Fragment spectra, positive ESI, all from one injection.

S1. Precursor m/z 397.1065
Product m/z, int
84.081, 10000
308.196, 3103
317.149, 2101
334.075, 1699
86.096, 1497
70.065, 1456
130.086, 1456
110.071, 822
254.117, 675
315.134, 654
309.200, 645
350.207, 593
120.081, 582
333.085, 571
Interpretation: Neutral losses: SO3 to 317.149. Small ions: 130.086 C6H12NO2+, 120.081 C8H10N+, 110.071 C5H8N3+, 86.096 C5H12N+, 84.081 C5H10N+, 70.065 C4H8N+. Formula: undetermined. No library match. Retention time: 2.8 min.

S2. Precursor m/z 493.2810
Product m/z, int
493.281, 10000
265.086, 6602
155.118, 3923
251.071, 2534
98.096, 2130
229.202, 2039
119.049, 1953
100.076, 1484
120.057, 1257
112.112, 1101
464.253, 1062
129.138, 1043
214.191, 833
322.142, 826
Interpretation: [M+H]+ of C28H36N4O4; a weak lead is O=C1C2c3cc(ccc3OC2c2ccc(O)cc2)C2CC(O)=NCCCN1CCCCNCCCN2 or something close to it. Class: 2-arylbenzofuran flavonoids. Retention time: 2.7 min.
Peak assignments: 493.281: C28H37N4O4+ (precursor) | 464.253: C27H34N3O4+ loss of CH3N | 265.086: C17H13O3+ | 251.071: C16H11O3+ | 229.202: C11H25N4O+ | 214.191: C11H24N3O+ | 155.118: C8H15N2O+ | 129.138: C7H17N2+ | 120.057: C8H8O+• | 119.049: C8H7O+ | 112.112: C7H14N+ | 100.076: C5H10NO+ | 98.096: C6H12N+
Structure candidates for C28H36N4O4 [M+H]+, most likely first: 0.35 O=C1C2c3cc(ccc3OC2c2ccc(O)cc2)C2CC(O)=NCCCN1CCCCNCCCN2 | 0.12 O=C1CC2NCCCNCCCCN(CCCN1)C(=O)C=Cc1ccc(O)c(c1)Oc1ccc2cc1 | 0.11 O=C1CC2NCCCNCCCCN(CCCN1)C(=O)C1c3c(cccc32)OC1c1ccc(O)cc1 | 0.06 O=C1CC2NCCCCNCCCN(CCCN1)C(=O)C1c3cc2ccc3OC1c1ccc(O)cc1 | 0.36 other

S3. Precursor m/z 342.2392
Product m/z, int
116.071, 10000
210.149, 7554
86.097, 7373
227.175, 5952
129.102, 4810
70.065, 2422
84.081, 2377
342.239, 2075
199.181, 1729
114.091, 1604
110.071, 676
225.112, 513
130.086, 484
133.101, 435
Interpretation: Ion C17H32N3O4+, likely [M+H]+ of C17H31N3O4; structure open. Retention time: 2.6 min.
Peak assignments: 342.239: C17H32N3O4+ (precursor) | 227.175: C12H23N2O2+ loss of C5H9NO2 | 225.112: C12H17O4+ loss of C5H15N3 | 210.149: C12H20NO2+ loss of C5H12N2O2 | 199.181: C11H23N2O+ loss of C6H9NO3 | 133.101: C10H13+ | 130.086: C6H12NO2+ | 129.102: C6H13N2O+ | 116.071: C5H10NO2+ | 114.091: C6H12NO+ | 110.071: C5H8N3+ | 86.097: C5H12N+ | 84.081: C5H10N+ | 70.065: C4H8N+

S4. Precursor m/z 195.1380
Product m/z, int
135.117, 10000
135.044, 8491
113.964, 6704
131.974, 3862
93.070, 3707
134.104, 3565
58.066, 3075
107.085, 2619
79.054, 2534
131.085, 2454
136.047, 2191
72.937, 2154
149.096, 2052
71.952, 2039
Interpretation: Ion C12H19O2+, likely [M+H]+ of C12H18O2; structure open. Retention time: 2.7 min.

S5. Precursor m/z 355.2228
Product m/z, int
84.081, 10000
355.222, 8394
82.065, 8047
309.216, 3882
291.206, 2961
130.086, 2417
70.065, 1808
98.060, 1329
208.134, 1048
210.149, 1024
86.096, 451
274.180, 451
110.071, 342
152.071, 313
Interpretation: Ion formula probably C18H31N2O5+. This scan alone may not settle the call. Retention time: 2.6 min.
Peak assignments: 355.222: C18H31N2O5+ (precursor) | 309.216: C17H29N2O3+ loss of CH2O2 | 291.206: C17H27N2O2+ loss of CH2O2 + H2O | 274.180: C17H24NO2+ loss of CH7NO3 | 210.149: C12H20NO2+ loss of C6H11NO3 | 208.134: C12H18NO2+ loss of C6H13NO3 | 130.086: C6H12NO2+ | 98.060: C5H8NO+ | 86.096: C5H12N+ | 84.081: C5H10N+ | 82.065: C5H8N+ | 70.065: C4H8N+

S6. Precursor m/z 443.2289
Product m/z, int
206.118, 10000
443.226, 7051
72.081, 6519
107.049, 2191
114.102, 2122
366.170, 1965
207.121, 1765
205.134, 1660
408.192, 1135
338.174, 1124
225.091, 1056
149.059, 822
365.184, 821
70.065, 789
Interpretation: Neutral losses: H2O + NH3 to 408.192. Small ions: 114.102 C5H12N3+, 107.049 C7H7O+, 72.081 C4H10N+, 70.065 C4H8N+. Candidate ion formulas, none certain: C23H31N4O5+ 0.37. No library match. Retention time: 2.8 min.

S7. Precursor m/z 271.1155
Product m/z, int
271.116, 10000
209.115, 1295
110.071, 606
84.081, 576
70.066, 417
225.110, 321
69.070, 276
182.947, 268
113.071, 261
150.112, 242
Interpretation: Neutral losses: CH2O2 to 225.110. Small ions: 150.112 C6H16NO3+, 113.071 C5H9N2O+, 110.071 C5H8N3+, 84.081 C5H10N+, 70.066 C4H8N+, 69.070 C5H9+. Candidate ion formulas, none certain: C9H15N6O4+ 0.17. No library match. Retention time: 2.7 min.

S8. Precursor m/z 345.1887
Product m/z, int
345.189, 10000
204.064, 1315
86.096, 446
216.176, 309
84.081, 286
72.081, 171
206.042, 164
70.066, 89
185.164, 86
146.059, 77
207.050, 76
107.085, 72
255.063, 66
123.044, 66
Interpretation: Small ions: 107.085 C8H11+, 86.096 C5H12N+, 84.081 C5H10N+, 72.081 C4H10N+, 70.066 C4H8N+. Formula: undetermined. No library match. Retention time: 2.9 min.

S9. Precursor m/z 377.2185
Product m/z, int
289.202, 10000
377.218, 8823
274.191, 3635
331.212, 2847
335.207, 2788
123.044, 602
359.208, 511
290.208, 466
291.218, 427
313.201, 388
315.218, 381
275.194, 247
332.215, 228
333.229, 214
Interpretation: Neutral losses: C2H2O to 335.207, CH2O2 to 331.212. Candidate ion formulas, none certain: C19H29N4O4+ 0.54. Top candidate: [M+H]+ of C19H28N4O4. Assuming C19H29N4O4+: fragment formulas: 359.208 C19H27N4O3+, 335.207 C17H27N4O3+, 331.212 C18H27N4O2+, 291.218 C16H27N4O+, 289.202 C16H25N4O+, 274.191 C16H24N3O+, 123.044 C7H7O2+. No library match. Retention time: 2.9 min.

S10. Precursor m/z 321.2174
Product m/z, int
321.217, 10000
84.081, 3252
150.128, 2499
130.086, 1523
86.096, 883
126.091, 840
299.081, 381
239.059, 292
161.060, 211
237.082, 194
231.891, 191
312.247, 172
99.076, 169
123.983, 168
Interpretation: Ion formula probably C18H29N2O3+. This ion alone may not settle the call. Retention time: 2.7 min.
Peak assignments: 321.217: C18H29N2O3+ (precursor) | 161.060: C10H9O2+ loss of C8H20N2O | 150.128: C10H16N+ loss of C8H13NO3 | 130.086: C6H12NO2+ loss of C12H17NO | 126.091: C7H12NO+ loss of C11H17NO2 | 86.096: C5H12N+ | 84.081: C5H10N+

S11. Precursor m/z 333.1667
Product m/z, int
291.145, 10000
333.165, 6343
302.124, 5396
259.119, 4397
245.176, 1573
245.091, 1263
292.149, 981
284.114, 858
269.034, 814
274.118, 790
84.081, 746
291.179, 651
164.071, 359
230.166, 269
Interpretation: Neutral losses: CH5N to 302.124. Small ions: 84.081 C5H10N+. Formula: undetermined. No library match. Retention time: 2.9 min.

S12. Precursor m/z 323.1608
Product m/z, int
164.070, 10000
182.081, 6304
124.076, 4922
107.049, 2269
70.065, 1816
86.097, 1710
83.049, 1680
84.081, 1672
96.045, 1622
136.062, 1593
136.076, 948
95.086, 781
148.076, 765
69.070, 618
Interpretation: Ion formula probably C16H23N2O5+. This spectrum alone may not be enough to confirm it. Retention time: 2.9 min.
Peak assignments: 182.081: C9H12NO3+ loss of C7H11NO2 | 164.070: C9H10NO2+ loss of C7H13NO3 | 148.076: C9H10NO+ loss of C7H13NO4 | 136.076: C8H10NO+ loss of C8H13NO4 | 124.076: C7H10NO+ loss of C9H13NO4 | 107.049: C7H7O+ | 96.045: C5H6NO+ | 95.086: C7H11+ | 86.097: C5H12N+ | 84.081: C5H10N+ | 83.049: C5H7O+ | 70.065: C4H8N+ | 69.070: C5H9+

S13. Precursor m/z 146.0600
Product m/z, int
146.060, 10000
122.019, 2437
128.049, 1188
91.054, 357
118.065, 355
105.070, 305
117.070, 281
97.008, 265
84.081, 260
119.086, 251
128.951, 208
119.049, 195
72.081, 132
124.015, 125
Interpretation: The ion is C9H8NO+. Retention time: 2.6 min.

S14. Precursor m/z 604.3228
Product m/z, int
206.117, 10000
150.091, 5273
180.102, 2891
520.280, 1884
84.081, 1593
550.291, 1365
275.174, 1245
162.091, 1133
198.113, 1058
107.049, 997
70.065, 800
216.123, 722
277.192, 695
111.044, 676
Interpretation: Ion formula probably C31H46N3O9+. Retention time: 2.8 min.
Peak assignments: 550.291: C31H40N3O6+ loss of 3 H2O | 520.280: C30H38N3O5+ loss of CH8O4 | 216.123: C10H18NO4+ | 206.117: C12H16NO2+ | 198.113: C10H16NO3+ | 180.102: C10H14NO2+ | 162.091: C10H12NO+ | 150.091: C9H12NO+ | 111.044: C6H7O2+ | 107.049: C7H7O+ | 84.081: C5H10N+ | 70.065: C4H8N+
Structure candidates for C31H45N3O9 [M+H]+, most likely first: 0.14 O=C(CCc1ccc(O)cc1)NCCCN(CCCCNCC(=O)C(O)C(O)C(O)CO)C(=O)CCc1ccc(O)cc1 (in silico) | 0.86 other

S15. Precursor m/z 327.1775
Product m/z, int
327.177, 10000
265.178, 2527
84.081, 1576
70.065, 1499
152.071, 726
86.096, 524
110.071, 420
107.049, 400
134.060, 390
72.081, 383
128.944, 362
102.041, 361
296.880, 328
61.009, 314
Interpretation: Small ions: 110.071 C5H8N3+, 107.049 C7H7O+, 86.096 C5H12N+, 84.081 C5H10N+, 72.081 C4H10N+, 70.065 C4H8N+. Formula: undetermined. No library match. Retention time: 2.9 min.

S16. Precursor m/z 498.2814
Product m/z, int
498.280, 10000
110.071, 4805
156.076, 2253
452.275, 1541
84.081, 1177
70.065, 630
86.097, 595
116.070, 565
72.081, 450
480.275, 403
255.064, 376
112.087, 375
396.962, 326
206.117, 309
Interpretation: Ion formula probably C24H40N3O8+. This scan alone may not settle the call. Retention time: 2.8 min.
Peak assignments: 498.280: C24H40N3O8+ (precursor) | 452.275: C23H38N3O6+ loss of CH2O2 | 255.064: C15H11O4+ | 206.117: C12H16NO2+ | 156.076: C6H10N3O2+ | 116.070: C5H10NO2+ | 112.087: C5H10N3+ | 110.071: C5H8N3+ | 86.097: C5H12N+ | 84.081: C5H10N+ | 72.081: C4H10N+ | 70.065: C4H8N+

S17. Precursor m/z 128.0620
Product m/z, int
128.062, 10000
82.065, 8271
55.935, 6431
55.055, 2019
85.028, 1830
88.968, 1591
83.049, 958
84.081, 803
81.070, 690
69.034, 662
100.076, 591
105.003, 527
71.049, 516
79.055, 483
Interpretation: Reads as inorganic or metal-containing ion. This scan alone may not settle the call. Retention time: 2.8 min.

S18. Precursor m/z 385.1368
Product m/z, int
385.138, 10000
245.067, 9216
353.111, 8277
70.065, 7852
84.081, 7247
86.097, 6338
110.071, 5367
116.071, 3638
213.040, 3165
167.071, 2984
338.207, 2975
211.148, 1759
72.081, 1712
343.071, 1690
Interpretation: Ion formula probably C18H22N2NaO6+. This ion alone may not settle the call. Retention time: 2.6 min.
Peak assignments: 385.138: C18H22N2NaO6+ (precursor) | 353.111: C17H18N2NaO5+ loss of CH4O | 245.067: C11H12NNaO4+• | 213.040: C9H9O6+ loss of C9H13N2Na | 211.148: C16H19+ loss of C2H3N2NaO6 | 167.071: C9H11O3+ | 116.071: C5H10NO2+ | 86.097: C5H12N+ | 84.081: C5H10N+ | 72.081: C4H10N+ | 70.065: C4H8N+

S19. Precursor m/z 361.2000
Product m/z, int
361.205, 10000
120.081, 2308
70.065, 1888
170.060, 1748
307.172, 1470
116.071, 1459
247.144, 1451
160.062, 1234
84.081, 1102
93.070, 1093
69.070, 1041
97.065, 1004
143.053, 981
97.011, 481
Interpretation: Small ions: 160.062 C7H6N5+, 120.081 C8H10N+, 116.071 C5H10NO2+, 97.065 C6H9O+, 93.070 C7H9+, 84.081 C5H10N+, 70.065 C4H8N+, 69.070 C5H9+. Formula: undetermined. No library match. Retention time: 2.8 min.

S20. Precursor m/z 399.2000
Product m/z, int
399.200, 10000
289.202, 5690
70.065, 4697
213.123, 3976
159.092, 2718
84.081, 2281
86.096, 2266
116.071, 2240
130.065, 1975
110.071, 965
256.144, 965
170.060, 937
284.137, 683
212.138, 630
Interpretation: Small ions: 159.092 C10H11N2+, 130.065 C9H8N+, 116.071 C5H10NO2+, 110.071 C5H8N3+, 86.096 C5H12N+, 84.081 C5H10N+, 70.065 C4H8N+. Formula: undetermined. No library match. Retention time: 2.9 min.

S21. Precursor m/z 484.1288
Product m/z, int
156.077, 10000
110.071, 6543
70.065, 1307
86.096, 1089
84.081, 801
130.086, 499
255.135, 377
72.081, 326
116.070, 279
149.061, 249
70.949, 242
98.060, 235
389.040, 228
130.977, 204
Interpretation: Small ions: 156.077 C6H10N3O2+, 110.071 C5H8N3+, 86.096 C5H12N+, 84.081 C5H10N+, 70.065 C4H8N+. Formula: undetermined. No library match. Retention time: 2.8 min.

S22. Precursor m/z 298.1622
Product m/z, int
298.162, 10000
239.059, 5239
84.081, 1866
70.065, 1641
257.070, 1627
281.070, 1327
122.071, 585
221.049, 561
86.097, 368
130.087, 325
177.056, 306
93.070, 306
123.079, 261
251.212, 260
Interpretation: Ion formula probably C13H25NNaO5+. This ion alone may not settle the call. Retention time: 2.7 min.

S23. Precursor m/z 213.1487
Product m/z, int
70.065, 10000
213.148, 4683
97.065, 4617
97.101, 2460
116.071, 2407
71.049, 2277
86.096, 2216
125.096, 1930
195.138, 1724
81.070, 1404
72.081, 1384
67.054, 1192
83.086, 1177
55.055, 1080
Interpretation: Neutral losses: H2O to 195.138. Small ions: 125.096 C8H13O+, 97.101 C7H13+, 97.065 C6H9O+, 83.086 C6H11+, 81.070 C6H9+, 71.049 C4H7O+, 67.054 C5H7+, 55.055 C4H7+. Formula: undetermined. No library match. Retention time: 2.8 min.

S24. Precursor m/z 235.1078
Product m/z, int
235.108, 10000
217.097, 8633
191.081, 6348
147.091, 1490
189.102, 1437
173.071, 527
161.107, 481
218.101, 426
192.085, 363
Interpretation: [M+H]+ of C12H14N2O3; best candidate, uncertain: 4-(2-hydroxyethyl)-6,7-dimethyl-1H-quinoxaline-2,3-dione, Cc1cc2[nH]c(=O)c(=O)n(CCO)c2cc1C. Retention time: 2.9 min.
Peak assignments: 235.108: C12H15N2O3+ (precursor) | 217.097: C12H13N2O2+ loss of H2O | 191.081: C10H11N2O2+ loss of C2H4O | 189.102: C11H13N2O+ loss of CH2O2 | 173.071: C10H9N2O+ loss of C2H6O2 | 161.107: C10H13N2+ loss of C2H2O3 | 147.091: C9H11N2+ loss of C3H4O3
Structure candidates for C12H14N2O3 [M+H]+, most likely first: 0.56 4-(2-hydroxyethyl)-6,7-dimethyl-1H-quinoxaline-2,3-dione, Cc1cc2[nH]c(=O)c(=O)n(CCO)c2cc1C | 0.44 other

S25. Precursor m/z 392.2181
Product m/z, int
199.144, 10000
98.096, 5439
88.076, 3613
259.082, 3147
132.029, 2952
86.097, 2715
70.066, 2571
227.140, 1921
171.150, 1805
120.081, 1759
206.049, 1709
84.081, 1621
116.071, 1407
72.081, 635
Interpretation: Ion formula probably C20H30N3O5+. This scan alone may not settle the call. Retention time: 2.8 min.
Peak assignments: 199.144: C10H19N2O2+ loss of C10H11NO3 | 171.150: C9H19N2O+ | 132.029: C4H6NO4+ | 120.081: C8H10N+ | 116.071: C5H10NO2+ | 98.096: C6H12N+ | 88.076: C4H10NO+ | 86.097: C5H12N+ | 84.081: C5H10N+ | 72.081: C4H10N+ | 70.066: C4H8N+
Structure candidates for C20H29N3O5 [M+H]+, most likely first: 0.12 Tyr-Pro-Ile, CCC(C)C(NC(=O)C1CCCN1C(=O)C(N)Cc1ccc(O)cc1)C(=O)O | 0.11 Tyr-Pro-Leu, CC(C)CC(NC(=O)C1CCCN1C(=O)C(N)Cc1ccc(O)cc1)C(=O)O | 0.77 other

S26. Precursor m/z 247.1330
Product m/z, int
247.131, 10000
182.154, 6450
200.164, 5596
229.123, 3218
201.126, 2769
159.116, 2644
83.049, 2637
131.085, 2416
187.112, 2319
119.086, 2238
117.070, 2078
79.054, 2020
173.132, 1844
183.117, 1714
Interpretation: Neutral losses: H2O to 229.123, C2H4O2 to 187.112, CH2O2 + H2O to 183.117, C2H2O3 to 173.132. Small ions: 173.132 C13H17+, 159.116 C12H15+, 131.085 C10H11+, 119.086 C9H11+, 117.070 C9H9+, 83.049 C5H7O+, 79.054 C6H7+. Formula: undetermined. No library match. Retention time: 2.8 min.

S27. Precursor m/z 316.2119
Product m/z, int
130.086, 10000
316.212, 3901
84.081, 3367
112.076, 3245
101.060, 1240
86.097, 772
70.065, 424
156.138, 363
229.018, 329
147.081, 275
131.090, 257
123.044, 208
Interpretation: Ion C16H30NO5+, likely [M+H]+ of C16H29NO5; structure open. Retention time: 2.8 min.
Peak assignments: 316.212: C16H30NO5+ (precursor) | 130.086: C6H12NO2+ loss of C10H18O3 | 112.076: C6H10NO+ | 101.060: C5H9O2+ | 86.097: C5H12N+ | 84.081: C5H10N+ | 70.065: C4H8N+

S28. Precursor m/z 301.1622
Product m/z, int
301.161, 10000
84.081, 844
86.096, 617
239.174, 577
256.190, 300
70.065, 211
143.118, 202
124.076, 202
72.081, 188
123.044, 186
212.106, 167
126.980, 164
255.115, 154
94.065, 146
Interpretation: Small ions: 143.118 C7H15N2O+, 124.076 C7H10NO+, 94.065 C6H8N+, 86.096 C5H12N+, 84.081 C5H10N+, 72.081 C4H10N+, 70.065 C4H8N+. Formula: undetermined. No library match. Retention time: 2.8 min.

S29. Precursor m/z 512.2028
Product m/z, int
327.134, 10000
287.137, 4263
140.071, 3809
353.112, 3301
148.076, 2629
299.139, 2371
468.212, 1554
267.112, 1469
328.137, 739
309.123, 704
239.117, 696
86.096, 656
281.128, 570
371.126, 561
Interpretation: Ion formula probably C26H30N3O8+. Retention time: 2.9 min.
Peak assignments: 468.212: C25H30N3O6+ loss of CO2 | 353.112: C19H17N2O5+ loss of C7H13NO3 | 327.134: C18H19N2O4+ loss of C8H11NO4 | 309.123: C18H17N2O3+ | 299.139: C17H19N2O3+ | 287.137: C13H21NO6+• | 281.128: C17H17N2O2+ | 267.112: C16H15N2O2+ | 239.117: C15H15N2O+ | 148.076: C9H10NO+ | 140.071: C7H10NO2+ | 86.096: C5H12N+

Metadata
Organism: Mus musculus
Instrument: Q Exactive
Sleep: ad libitum
Treatment: MV
Strain: C57BL/6N
Material: stool
Method: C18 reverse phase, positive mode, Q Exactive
Latitude and longitude as deposited: 42.06 N, 87.67 W
Time: necropsy
Extract: methanol-water (1:1)
Study: ONR Primary - Stool
Keywords: sleep, GNPS, ONR, Stool, Metabolomics
